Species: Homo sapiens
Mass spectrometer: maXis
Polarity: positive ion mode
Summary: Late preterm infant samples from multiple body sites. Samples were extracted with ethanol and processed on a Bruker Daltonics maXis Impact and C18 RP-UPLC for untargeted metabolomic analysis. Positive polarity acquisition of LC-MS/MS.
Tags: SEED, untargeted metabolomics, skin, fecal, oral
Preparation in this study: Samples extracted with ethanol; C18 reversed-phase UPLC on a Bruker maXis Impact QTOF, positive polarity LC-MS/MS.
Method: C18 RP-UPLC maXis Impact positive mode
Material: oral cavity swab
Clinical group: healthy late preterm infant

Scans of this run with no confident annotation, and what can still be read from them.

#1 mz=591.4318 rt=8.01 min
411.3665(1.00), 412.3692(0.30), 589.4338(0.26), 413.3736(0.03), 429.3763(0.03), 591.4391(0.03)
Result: Ion C35H59O7+, likely [M+H]+ of C35H58O7; structure open. This scan alone may not settle the call.
Peak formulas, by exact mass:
  411.3665 = C29H47O+
Chance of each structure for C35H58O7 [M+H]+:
  CCC(CCC(C)C1CCC2C3C(=O)C=C4CC(OC5OC(CO)C(O)C(O)C5O)CCC4(C)C3CCC12C)C(C)C (0.38)
  something else (0.62)

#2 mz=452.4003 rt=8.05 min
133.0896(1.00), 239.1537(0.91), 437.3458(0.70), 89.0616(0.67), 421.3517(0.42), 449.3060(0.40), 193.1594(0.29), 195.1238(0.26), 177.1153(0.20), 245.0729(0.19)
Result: Fragments with one fitting formula: 89.0616 C4H9O2+. Often a marker: 89.0616 (polyethylene glycol unit); isomers are possible.

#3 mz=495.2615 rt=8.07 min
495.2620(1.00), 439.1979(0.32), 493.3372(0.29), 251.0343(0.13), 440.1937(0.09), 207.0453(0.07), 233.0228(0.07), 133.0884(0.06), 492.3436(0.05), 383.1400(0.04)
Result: Best ion formula, uncertain: C30H40O4P+. This scan alone may not settle the call.

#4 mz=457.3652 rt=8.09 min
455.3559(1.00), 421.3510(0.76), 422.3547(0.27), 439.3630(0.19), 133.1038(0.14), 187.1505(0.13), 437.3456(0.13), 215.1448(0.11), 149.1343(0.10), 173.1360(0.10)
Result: Fragments with one fitting formula: 149.1343 C11H17+. Formula candidates: C30H49O3+ 0.35.

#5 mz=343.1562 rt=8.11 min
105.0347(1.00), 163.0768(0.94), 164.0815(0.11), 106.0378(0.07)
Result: [M+H]+ of C20H22O5; best candidate, uncertain: Di(propylene glycol) dibenzoate, CC(COCC(C)OC(=O)c1ccccc1)OC(=O)c1ccccc1.
Peak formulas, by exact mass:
  105.0347 = C7H5O+
  163.0768 = C10H11O2+
Chance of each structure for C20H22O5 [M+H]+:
  Di(propylene glycol) dibenzoate, CC(COCC(C)OC(=O)c1ccccc1)OC(=O)c1ccccc1 (0.61)
  2-(2-benzoyloxypropoxy)propyl benzoate, CC(COC(=O)c1ccccc1)OCC(C)OC(=O)c1ccccc1 (0.11)
  3-(3-benzoyloxypropoxy)propyl benzoate, O=C(OCCCOCCCOC(=O)c1ccccc1)c1ccccc1 (0.10)
  2-(1-benzoyloxypropan-2-yloxy)propyl benzoate, CC(COC(=O)c1ccccc1)OC(C)COC(=O)c1ccccc1 (0.09)
  something else (0.09)

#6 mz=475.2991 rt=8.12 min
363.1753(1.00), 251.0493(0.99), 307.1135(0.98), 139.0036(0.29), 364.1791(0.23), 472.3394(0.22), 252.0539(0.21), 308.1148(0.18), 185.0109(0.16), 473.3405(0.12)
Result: [M+H]+ of C28H43O4P; best candidate, uncertain: bis(2,4-ditert-butylphenyl) hydrogen phosphate, CC(C)(C)c1ccc(OP(=O)(O)Oc2ccc(C(C)(C)C)cc2C(C)(C)C)c(C(C)(C)C)c1.

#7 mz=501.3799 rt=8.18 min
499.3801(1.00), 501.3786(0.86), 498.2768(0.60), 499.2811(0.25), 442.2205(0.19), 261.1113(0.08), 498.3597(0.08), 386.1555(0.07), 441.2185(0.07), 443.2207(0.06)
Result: Best ion formula, uncertain: C26H54NaO7+. Another ion of the same compound would help confirm this. Some main peaks are unassigned, so the spectrum may be mixed.

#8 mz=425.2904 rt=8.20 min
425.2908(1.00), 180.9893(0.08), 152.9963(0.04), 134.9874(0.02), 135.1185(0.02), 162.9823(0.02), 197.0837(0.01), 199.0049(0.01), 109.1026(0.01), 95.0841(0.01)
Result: Fragments with one fitting formula: 135.1185 C10H15+, 109.1026 C8H13+.

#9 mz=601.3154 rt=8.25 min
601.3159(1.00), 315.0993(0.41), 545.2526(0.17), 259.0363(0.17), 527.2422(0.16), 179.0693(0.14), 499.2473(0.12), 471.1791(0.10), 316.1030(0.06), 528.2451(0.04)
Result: Ion C28H51NaO10P+, likely [M+Na]+ of C28H51O10P; structure open. This scan alone may not settle the call.
Peak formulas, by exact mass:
  471.1791 = C20H33NaO9P+
  527.2422 = C24H41NaO9P+ (loss of C4H10O)
  545.2526 = C24H43NaO10P+ (loss of C4H8)
  601.3159 = C28H51NaO10P+ precursor

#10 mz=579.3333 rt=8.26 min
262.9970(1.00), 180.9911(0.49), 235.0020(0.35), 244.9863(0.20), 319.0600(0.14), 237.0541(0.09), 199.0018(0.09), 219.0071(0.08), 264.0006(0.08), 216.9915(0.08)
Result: Best ion formula, uncertain: C28H52O10P+. This scan alone may not settle the call.

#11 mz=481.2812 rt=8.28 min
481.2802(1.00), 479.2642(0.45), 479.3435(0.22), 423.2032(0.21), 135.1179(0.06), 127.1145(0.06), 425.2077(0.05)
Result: Best ion formula, uncertain: C32H37N2O2+. This scan alone may not settle the call.

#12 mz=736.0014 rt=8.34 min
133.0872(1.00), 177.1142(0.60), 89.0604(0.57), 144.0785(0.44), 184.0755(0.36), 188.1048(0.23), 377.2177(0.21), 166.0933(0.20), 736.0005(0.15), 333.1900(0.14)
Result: Fragments with one fitting formula: 89.0604 C4H9O2+. Often a marker: 89.0604 (polyethylene glycol unit); isomers are possible.

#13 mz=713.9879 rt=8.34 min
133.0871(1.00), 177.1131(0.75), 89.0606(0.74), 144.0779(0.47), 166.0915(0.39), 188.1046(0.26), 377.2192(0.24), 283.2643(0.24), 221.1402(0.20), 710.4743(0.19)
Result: Fragments with one fitting formula: 89.0606 C4H9O2+. Often a marker: 89.0606 (polyethylene glycol unit); isomers are possible.

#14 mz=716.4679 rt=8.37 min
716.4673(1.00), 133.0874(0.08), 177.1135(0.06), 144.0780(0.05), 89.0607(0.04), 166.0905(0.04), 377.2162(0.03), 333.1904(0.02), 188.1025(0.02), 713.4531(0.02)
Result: Best ion formula, uncertain: C34H70NO12S+. This scan alone may not settle the call.
Peak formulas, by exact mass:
  89.0607 = C4H9O2+
  133.0874 = C6H13O3+
  166.0905 = C6H16NO2S+
  177.1135 = C8H17O4+
  716.4673 = C34H70NO12S+ precursor

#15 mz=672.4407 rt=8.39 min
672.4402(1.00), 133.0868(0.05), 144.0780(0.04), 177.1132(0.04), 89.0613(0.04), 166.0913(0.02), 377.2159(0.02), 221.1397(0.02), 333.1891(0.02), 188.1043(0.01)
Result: Fragments with one fitting formula: 89.0613 C4H9O2+. Often a marker: 89.0613 (polyethylene glycol unit); isomers are possible.

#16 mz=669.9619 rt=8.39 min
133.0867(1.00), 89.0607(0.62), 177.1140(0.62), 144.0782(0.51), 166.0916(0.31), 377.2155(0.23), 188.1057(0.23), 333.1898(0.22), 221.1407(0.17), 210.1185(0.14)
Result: Fragments with one fitting formula: 89.0607 C4H9O2+. Often a marker: 89.0607 (polyethylene glycol unit); isomers are possible.

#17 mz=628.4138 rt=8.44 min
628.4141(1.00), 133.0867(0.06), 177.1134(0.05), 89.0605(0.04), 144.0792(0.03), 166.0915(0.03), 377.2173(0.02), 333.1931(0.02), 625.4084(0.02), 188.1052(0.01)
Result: Fragments with one fitting formula: 89.0605 C4H9O2+. Often a marker: 89.0605 (polyethylene glycol unit); isomers are possible.

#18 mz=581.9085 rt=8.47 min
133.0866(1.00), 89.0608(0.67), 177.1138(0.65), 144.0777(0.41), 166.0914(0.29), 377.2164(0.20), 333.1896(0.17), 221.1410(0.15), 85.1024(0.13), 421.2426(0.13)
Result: Fragments with one fitting formula: 89.0608 C4H9O2+, 85.1024 C6H13+. Often a marker: 89.0608 (polyethylene glycol unit); isomers are possible.

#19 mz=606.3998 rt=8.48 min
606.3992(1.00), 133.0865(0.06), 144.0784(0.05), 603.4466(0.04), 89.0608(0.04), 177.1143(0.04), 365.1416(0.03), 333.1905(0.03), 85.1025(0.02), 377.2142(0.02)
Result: Fragments with one fitting formula: 89.0608 C4H9O2+, 85.1025 C6H13+. Often a marker: 89.0608 (polyethylene glycol unit); isomers are possible.

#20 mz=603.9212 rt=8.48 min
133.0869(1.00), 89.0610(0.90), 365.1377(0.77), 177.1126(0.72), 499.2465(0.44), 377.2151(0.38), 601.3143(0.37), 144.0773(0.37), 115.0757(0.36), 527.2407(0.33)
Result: Fragments with one fitting formula: 89.0610 C4H9O2+. Often a marker: 89.0610 (polyethylene glycol unit); isomers are possible.

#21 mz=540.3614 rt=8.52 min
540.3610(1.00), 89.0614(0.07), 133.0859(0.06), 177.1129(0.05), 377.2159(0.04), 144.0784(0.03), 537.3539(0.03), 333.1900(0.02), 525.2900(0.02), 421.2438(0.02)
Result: Fragments with one fitting formula: 89.0614 C4H9O2+. Often a marker: 89.0614 (polyethylene glycol unit); isomers are possible.

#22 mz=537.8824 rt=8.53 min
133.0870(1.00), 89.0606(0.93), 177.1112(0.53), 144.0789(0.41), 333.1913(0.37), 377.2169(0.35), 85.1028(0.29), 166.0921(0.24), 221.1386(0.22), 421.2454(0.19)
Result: Fragments with one fitting formula: 89.0606 C4H9O2+, 85.1028 C6H13+. Often a marker: 89.0606 (polyethylene glycol unit); isomers are possible.

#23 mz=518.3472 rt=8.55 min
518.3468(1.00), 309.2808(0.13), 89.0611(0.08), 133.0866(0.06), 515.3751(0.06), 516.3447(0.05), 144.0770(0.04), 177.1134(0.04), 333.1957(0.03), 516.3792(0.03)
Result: Fragments with one fitting formula: 89.0611 C4H9O2+. Often a marker: 89.0611 (polyethylene glycol unit); isomers are possible. Formula candidates: C30H48NO6+ 0.30.

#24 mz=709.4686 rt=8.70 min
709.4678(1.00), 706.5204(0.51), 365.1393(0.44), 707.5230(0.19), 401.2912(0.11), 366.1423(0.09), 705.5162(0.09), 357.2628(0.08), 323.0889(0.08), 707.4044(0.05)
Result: Best ion formula, uncertain: C37H71KN2O6P+. Another ion of the same compound would help confirm this.

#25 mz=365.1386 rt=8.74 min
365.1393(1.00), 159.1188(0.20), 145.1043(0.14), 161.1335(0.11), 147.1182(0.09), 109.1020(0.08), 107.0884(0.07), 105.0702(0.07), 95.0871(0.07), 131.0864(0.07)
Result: Best ion formula, uncertain: C22H21O5+.
Peak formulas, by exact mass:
  95.0871 = C7H11+
  105.0702 = C8H9+
  109.1020 = C8H13+
  131.0864 = C10H11+
  147.1182 = C11H15+
  159.1188 = C12H15+
  365.1393 = C22H21O5+ precursor

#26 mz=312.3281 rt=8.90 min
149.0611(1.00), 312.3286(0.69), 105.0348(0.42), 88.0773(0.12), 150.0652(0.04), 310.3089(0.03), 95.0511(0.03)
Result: Composition C20H42NO+; not identified further. This scan alone may not settle the call.

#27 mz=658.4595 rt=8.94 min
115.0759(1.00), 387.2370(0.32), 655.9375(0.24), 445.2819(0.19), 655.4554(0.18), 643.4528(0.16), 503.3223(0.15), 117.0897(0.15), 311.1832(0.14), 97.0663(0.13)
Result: Formula candidates: C46H60NO2+ 0.10.

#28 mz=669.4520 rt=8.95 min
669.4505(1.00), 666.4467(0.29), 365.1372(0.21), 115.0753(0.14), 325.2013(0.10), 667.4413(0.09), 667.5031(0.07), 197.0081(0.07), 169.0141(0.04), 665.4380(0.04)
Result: Best ion formula, uncertain: C35H67NaO8P+. Another ion of the same compound would help confirm this.

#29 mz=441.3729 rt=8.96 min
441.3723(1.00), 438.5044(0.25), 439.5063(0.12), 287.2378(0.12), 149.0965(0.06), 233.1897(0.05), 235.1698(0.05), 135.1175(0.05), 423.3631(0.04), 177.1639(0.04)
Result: Composition C30H49O2+; not identified further.
Peak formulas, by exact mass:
  135.1175 = C10H15+
  149.0965 = C10H13O+
  177.1639 = C13H21+
  233.1897 = C16H25O+
  235.1698 = C15H23O2+
  287.2378 = C20H31O+
  423.3631 = C30H47O+ (loss of H2O)
  441.3723 = C30H49O2+ precursor

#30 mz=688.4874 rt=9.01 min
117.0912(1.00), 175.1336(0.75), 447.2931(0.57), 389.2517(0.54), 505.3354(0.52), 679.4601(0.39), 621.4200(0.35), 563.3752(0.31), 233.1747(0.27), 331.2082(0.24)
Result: Formula candidates: C37H71NO8P+ 0.13.

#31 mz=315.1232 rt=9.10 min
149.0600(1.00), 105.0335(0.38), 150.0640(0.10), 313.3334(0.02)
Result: Likely Diethylene glycol dibenzoate, O=C(OCCOCCOC(=O)c1ccccc1)c1ccccc1 or a close isomer (C18H18O5, [M+H]+).
Peak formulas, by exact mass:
  105.0335 = C7H5O+
  149.0600 = C9H9O2+
Chance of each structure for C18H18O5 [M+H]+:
  Diethylene glycol dibenzoate, O=C(OCCOCCOC(=O)c1ccccc1)c1ccccc1 (0.42)
  something else (0.58)

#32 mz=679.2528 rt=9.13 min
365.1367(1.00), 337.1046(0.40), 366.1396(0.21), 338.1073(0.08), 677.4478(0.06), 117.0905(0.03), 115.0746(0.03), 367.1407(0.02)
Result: Formula candidates: C40H39O10+ 0.14.

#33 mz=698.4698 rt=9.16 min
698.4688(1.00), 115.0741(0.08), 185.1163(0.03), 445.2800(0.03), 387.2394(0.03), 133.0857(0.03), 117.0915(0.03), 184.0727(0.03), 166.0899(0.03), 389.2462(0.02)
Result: A weak lead: PC 30:4, C38H68NO8P, [M+H]+. This scan alone may not settle the call.
Peak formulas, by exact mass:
  115.0741 = C6H11O2+
  117.0915 = C6H13O2+
  184.0727 = C5H15NO4P+
  185.1163 = C10H17O3+
  389.2462 = C20H38O5P+
  698.4688 = C38H69NO8P+ precursor

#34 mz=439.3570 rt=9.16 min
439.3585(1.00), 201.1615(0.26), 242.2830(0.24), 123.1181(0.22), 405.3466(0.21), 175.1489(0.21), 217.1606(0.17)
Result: Composition C30H47O2+; not identified further. This scan alone may not settle the call.
